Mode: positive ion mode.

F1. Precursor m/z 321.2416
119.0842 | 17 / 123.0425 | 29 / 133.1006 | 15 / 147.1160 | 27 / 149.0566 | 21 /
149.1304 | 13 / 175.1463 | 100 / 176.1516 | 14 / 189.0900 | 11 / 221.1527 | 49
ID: C20H33O3+; most likely C20H32O3 as [M+H]+. No structure assigned. Estimated probability 0.82. Retention 6.4 min.
Annotated peaks: 221.1527: C14H21O2+ | 175.1463: C13H19+ | 149.1304: C11H17+ | 149.0566: C9H9O2+ | 147.1160: C11H15+ | 133.1006: C10H13+ | 123.0425: C7H7O2+ | 119.0842: C9H11+

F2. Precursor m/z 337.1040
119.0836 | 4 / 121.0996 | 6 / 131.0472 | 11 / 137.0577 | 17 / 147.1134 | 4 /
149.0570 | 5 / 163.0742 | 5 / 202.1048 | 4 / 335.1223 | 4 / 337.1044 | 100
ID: Likely Diethylene glycol dibenzoate, O=C(OCCOCCOC(=O)c1ccccc1)c1ccccc1 (C18H18O5, [M+Na]+). Another ion of the same compound would help confirm this. Estimated probability 0.79. Retention 6.5 min.
Annotated peaks: 337.1044: precursor | 163.0742: C10H11O2+ | 121.0996: C9H13+

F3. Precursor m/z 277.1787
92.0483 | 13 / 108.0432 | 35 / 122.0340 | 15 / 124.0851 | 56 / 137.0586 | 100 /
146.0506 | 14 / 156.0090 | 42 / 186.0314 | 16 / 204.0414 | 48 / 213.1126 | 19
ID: Tentative composition C17H25O3+. Much of the strong signal is not assigned to this ion. Retention 6.6 min.

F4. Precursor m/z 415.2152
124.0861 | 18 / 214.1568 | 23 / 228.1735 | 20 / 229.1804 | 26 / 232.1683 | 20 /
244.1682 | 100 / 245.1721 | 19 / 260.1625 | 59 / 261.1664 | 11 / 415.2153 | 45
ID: Tentative composition C22H31N4O2S+. Estimated probability 0.64. Retention 7.0 min.
Annotated peaks: 415.2153: precursor | 260.1625: C16H22NO2+ | 214.1568: C15H20N+ | 124.0861: C6H10N3+

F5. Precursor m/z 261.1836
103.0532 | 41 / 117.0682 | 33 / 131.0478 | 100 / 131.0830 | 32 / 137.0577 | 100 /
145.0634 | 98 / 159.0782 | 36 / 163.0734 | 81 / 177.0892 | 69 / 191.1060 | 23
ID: Tentatively Paradol, CCCCCCCC(=O)CCc1ccc(O)c(OC)c1 or a related isomer (C17H26O3, [M+H-H2O]+). Class: Phenols. Estimated probability 0.52. Retention 7.1 min.
Possible structures for C17H26O3 [M+H-H2O]+ (probability): Paradol, CCCCCCCC(=O)CCc1ccc(O)c(OC)c1 39% | other 61%
Annotated peaks: 191.1060: C12H15O2+ (loss of C5H10) | 177.0892: C11H13O2+ (loss of C6H12) | 163.0734: C10H11O2+ (loss of C7H14) | 159.0782: C11H11O+ | 145.0634: C10H9O+ | 137.0577: C8H9O2+ | 131.0830: C10H11+ | 131.0478: C9H7O+ | 117.0682: C9H9+ | 103.0532: C8H7+

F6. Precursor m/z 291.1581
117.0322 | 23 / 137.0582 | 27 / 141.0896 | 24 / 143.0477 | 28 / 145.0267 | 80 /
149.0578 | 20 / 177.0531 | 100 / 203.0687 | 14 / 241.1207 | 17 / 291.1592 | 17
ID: Likely 1-Dehydro-[6]-gingerdione, CCCCCC(O)=CC(=O)C=Cc1ccc(O)c(OC)c1 (C17H22O4, [M+H]+). Estimated probability 0.74. Retention 7.2 min.
Possible structures for C17H22O4 [M+H]+ (probability): 1-Dehydro-[6]-gingerdione, CCCCCC(O)=CC(=O)C=Cc1ccc(O)c(OC)c1 74% | other 26%
Annotated peaks: 291.1592: precursor | 241.1207: C16H17O2+ (loss of CH6O2) | 203.0687: C12H11O3+ (loss of C5H12O) | 177.0531: C10H9O3+ feruloyl acylium | 149.0578: C9H9O2+ (*C=Cc1ccc(O)c(OC)c1) | 145.0267: C9H5O2+ | 143.0477: C10H7O+ | 141.0896: C8H13O2+ (*C(=O)C=C(O)CCCCC) | 137.0582: C8H9O2+ | 117.0322: C8H5O+

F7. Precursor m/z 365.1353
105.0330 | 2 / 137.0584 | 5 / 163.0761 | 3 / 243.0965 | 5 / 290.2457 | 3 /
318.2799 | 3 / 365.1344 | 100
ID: Tentative composition C20H22NaO5+. A better scan would help confirm this. Estimated probability 0.70. Retention 7.2 min.
Possible structures for C20H22O5 [M+Na]+ (probability): COc1ccc(CC2COC(=O)C2Cc2ccc(O)cc2)cc1OC 17% | other 83%
Annotated peaks: 365.1344: precursor | 243.0965: C13H16NaO3+ | 137.0584: C8H9O2+ | 105.0330: C7H5O+

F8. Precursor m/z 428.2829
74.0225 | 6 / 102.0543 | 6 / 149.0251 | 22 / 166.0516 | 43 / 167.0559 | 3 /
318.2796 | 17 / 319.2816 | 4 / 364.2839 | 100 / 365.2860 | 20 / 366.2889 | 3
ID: C23H42NO4S+; most likely C23H41NO4S as [M+H]+. No structure assigned. Retention 7.2 min.

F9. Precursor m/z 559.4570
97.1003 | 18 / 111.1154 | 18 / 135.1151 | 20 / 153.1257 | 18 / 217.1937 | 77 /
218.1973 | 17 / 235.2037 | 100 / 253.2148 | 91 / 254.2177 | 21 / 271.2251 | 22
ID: Tentative composition C32H63O7+. Estimated probability 0.53. Retention 7.3 min.
Possible structures for C32H62O7 [M+H]+ (probability): O=C(O)CCCCCCCCC(O)CCCCCCOC(=O)CCCCCCCCC(O)CCCCCCO 7% | O=C(O)CCCCCCCCC(CCCCCCO)OC(=O)CCCCCCCCC(O)CCCCCCO 6% | other 87%
Annotated peaks: 271.2251: C16H31O3+ | 253.2148: C16H29O2+ | 235.2037: C16H27O+ | 217.1937: C16H25+ | 153.1257: C10H17O+ | 135.1151: C10H15+ | 111.1154: C8H15+ | 97.1003: C7H13+

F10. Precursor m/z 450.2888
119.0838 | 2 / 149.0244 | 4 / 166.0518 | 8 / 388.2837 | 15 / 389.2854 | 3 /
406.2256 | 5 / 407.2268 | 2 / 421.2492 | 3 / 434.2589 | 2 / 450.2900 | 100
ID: Tentative composition C31H36N3+. Estimated probability 0.46. Retention 7.3 min.
Annotated peaks: 450.2900: precursor | 434.2589: C30H32N3+ (loss of CH4) | 406.2256: C28H28N3+ (loss of C3H8) | 119.0838: C9H11+

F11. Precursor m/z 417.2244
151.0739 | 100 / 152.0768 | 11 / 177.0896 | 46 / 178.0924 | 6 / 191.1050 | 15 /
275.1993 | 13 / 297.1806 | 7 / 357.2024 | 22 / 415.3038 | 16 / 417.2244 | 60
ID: Likely CCCCCC(CC(CCc1ccc(OC)c(OC)c1)OC(C)=O)OC(C)=O or a close isomer (C22H34O6, [M+Na]+). Class: Fatty Acyls. Estimated probability 0.73. Retention 7.5 min.
Possible structures for C22H34O6 [M+Na]+ (probability): CCCCCC(CC(CCc1ccc(OC)c(OC)c1)OC(C)=O)OC(C)=O 73% | other 27%
Annotated peaks: 417.2244: precursor | 275.1993: C18H27O2+ | 191.1050: C12H15O2+ | 177.0896: C11H13O2+ | 151.0739: C9H11O2+

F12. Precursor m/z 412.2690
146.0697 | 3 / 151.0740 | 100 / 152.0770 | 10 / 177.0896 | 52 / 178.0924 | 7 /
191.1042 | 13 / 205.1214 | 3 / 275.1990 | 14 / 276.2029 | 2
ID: Likely CCCCCC(CC(CCc1ccc(OC)c(OC)c1)OC(C)=O)OC(C)=O or a close isomer (C22H34O6, [M+NH4]+). Class: Fatty Acyls. Estimated probability 0.76. Retention 7.5 min.
Possible structures for C22H34O6 [M+NH4]+ (probability): CCCCCC(CC(CCc1ccc(OC)c(OC)c1)OC(C)=O)OC(C)=O 76% | other 24%
Annotated peaks: 275.1990: C18H27O2+ | 191.1042: C12H15O2+ | 177.0896: C11H13O2+ | 151.0740: C9H11O2+

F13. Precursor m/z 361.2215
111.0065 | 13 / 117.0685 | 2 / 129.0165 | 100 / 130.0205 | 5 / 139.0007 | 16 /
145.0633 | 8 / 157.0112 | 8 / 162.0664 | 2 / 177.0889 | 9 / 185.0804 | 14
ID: Likely Tributyl citrate, CCCCOC(=O)CC(O)(CC(=O)OCCCC)C(=O)OCCCC (C18H32O7, [M+H]+). Class: Carboxylic acids and derivatives. Estimated probability 0.79. Retention 8.0 min.
Possible structures for C18H32O7 [M+H]+ (probability): Tributyl citrate, CCCCOC(=O)CC(O)(CC(=O)OCCCC)C(=O)OCCCC 79% | dibutyl 2-(1-butylperoxyethenyl)-2-hydroxybutanedioate, C=C(OOCCCC)C(O)(CC(=O)OCCCC)C(=O)OCCCC 5% | tris(2-methylpropyl) 2-hydroxypropane-1,2,3-tricarboxylate, CC(C)COC(=O)CC(O)(CC(=O)OCC(C)C)C(=O)OCC(C)C 4% | other 12%
Annotated peaks: 185.0804: C9H13O4+ | 177.0889: C11H13O2+ | 157.0112: C6H5O5+ | 145.0633: C10H9O+ | 129.0165: C5H5O4+ | 111.0065: C5H3O3+

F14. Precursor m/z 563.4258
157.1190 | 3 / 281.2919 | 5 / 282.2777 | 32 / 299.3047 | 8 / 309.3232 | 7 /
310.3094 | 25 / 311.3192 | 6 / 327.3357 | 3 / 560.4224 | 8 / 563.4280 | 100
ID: Tentative formulas, best first: C29H59N2O8+ (score 0.14, explains 72%). Retention 8.7 min.

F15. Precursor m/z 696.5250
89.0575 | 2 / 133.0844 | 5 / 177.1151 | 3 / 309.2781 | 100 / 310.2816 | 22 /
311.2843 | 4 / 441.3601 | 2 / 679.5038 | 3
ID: Tentatively CCCCCCCCC=CCCCCCCCC(=O)OCCOCCOCCOCCOCCOCCOCCOCCOCCO or a related isomer (C36H70O11, [M+NH4]+). Estimated probability 0.56. Retention 9.0 min.
Possible structures for C36H70O11 [M+NH4]+ (probability): CCCCCCCCC=CCCCCCCCC(=O)OCCOCCOCCOCCOCCOCCOCCOCCOCCO 56% | other 44%
Annotated peaks: 309.2781: C20H37O2+ | 133.0844: C6H13O3+

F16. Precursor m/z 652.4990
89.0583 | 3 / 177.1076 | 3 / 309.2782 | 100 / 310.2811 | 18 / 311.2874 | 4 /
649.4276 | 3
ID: Tentatively CCCCCCCCC=CCCCCCCCC(=O)OCCOCCOCCOCCOCCOCCOCCOCCO or a related isomer (C34H66O10, [M+NH4]+). Class: Fatty Acyls. Estimated probability 0.59. Retention 9.0 min.
Possible structures for C34H66O10 [M+NH4]+ (probability): CCCCCCCCC=CCCCCCCCC(=O)OCCOCCOCCOCCOCCOCCOCCOCCO 59% | other 41%
Annotated peaks: 309.2782: C20H37O2+

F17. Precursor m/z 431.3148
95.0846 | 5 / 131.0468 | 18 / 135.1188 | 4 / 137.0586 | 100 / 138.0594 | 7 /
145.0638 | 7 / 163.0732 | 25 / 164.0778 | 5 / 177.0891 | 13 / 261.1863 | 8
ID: C27H43O4+; most likely C27H42O4 as [M+H]+. No structure assigned. Estimated probability 0.71. Retention 9.1 min.
Possible structures for C27H42O4 [M+H]+ (probability): CCCCCC1CC(CCc2ccc(O)c(OC)c2)OC(C=C(C)CCC=C(C)C)O1 49% | other 51%
Annotated peaks: 177.0891: C11H13O2+ | 163.0732: C10H11O2+ | 145.0638: C10H9O+ | 137.0586: C8H9O2+ | 131.0468: C9H7O+ | 95.0846: C7H11+

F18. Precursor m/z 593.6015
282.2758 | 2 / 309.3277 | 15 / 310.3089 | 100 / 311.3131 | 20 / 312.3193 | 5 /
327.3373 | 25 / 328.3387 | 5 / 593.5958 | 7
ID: Likely CCCCCCCCCCCCCCCCCC(=O)NCCNC(=O)CCCCCCCCCCCCCCCCC or a close isomer (C38H76N2O2, [M+H]+). Class: Fatty Acyls. Estimated probability 0.75. Retention 11.9 min.
Possible structures for C38H76N2O2 [M+H]+ (probability): CCCCCCCCCCCCCCCCCC(=O)NCCNC(=O)CCCCCCCCCCCCCCCCC 75% | other 25%
Annotated peaks: 593.5958: precursor | 327.3373: C20H43N2O+ | 310.3089: C20H40NO+

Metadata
Instrument: maXis
Method: C18 reverse phase UHPLC, maXis Impact HD, ESI positive, LC-MS/MS
Run type: blank
Study: GFOP - Food - Italy - Italy plate1
Repository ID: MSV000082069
